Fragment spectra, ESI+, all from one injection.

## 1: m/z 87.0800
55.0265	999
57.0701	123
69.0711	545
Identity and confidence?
Composition C5H11O+; not identified further. A better scan would help confirm this. Much of the strong signal is not assigned to this ion. tR 848 s.

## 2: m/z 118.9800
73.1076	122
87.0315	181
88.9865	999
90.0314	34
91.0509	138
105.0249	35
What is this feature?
Likely inorganic or metal-containing ion. A better scan would help confirm this. tR 851 s.

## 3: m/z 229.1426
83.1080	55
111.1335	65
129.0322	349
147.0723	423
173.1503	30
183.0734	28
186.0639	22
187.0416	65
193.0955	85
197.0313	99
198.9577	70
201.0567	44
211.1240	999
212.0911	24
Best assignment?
Tentative composition C12H21O4+. A better scan would help confirm this. Much of the strong signal is not assigned to this ion. tR 847 s.

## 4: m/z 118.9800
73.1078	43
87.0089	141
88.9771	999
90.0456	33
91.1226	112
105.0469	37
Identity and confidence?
Likely inorganic or metal-containing ion. A better scan would help confirm this. tR 850 s.

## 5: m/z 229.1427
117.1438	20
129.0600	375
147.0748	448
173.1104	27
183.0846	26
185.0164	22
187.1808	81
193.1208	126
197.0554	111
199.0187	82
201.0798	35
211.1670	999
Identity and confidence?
Tentative composition C12H21O4+. A better scan would help confirm this. Much of the strong signal is not assigned to this ion. tR 849 s.

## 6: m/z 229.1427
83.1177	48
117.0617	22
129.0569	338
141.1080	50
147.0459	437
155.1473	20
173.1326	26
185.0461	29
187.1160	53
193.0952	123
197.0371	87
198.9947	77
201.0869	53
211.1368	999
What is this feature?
Tentative composition C12H21O4+. A better scan would help confirm this. Much of the strong signal is not assigned to this ion. tR 848 s.

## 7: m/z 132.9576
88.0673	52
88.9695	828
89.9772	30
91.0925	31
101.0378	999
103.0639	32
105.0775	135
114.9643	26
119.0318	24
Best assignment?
Likely inorganic or metal-containing ion. A better scan would help confirm this. tR 849 s.

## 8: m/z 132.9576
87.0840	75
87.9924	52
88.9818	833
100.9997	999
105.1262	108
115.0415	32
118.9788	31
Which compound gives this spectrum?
Likely inorganic or metal-containing ion. A better scan would help confirm this. tR 847 s.

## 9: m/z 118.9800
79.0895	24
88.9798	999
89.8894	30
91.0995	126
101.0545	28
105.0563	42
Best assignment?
Likely inorganic or metal-containing ion. A better scan would help confirm this. tR 849 s.

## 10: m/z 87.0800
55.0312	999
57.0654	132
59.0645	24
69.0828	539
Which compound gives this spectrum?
Composition C5H11O+; not identified further. A better scan would help confirm this. Much of the strong signal is not assigned to this ion. tR 849 s.

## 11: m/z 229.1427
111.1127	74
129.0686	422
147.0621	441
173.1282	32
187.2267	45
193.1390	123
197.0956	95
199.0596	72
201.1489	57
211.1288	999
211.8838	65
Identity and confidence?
Tentative composition C12H21O4+. A better scan would help confirm this. tR 850 s.

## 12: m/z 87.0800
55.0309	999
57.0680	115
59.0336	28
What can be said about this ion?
Composition C5H11O+; not identified further. A better scan would help confirm this. Much of the strong signal is not assigned to this ion. tR 851 s.

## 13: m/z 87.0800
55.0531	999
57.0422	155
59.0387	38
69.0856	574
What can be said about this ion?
Tentative composition C5H11O+. tR 850 s.
Fragment ions: 55.0531 C4H7+ (CH4O lost)
Possible structures for C5H10O [M+H]+ (probability): 2-methylbutanal, CCC(C)C=O (0.32) | none of these (0.68)

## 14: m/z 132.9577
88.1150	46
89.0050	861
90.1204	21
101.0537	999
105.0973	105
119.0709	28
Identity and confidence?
Likely inorganic or metal-containing ion. A better scan would help confirm this. tR 850 s.

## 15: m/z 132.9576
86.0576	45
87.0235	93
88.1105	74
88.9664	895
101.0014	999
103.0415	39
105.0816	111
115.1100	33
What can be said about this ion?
Likely inorganic or metal-containing ion. A better scan would help confirm this. tR 848 s.

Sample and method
Acquired on: LTQ Orbitrap Velos (Thermo Scientific)
Sample: run type: pooled QC
Data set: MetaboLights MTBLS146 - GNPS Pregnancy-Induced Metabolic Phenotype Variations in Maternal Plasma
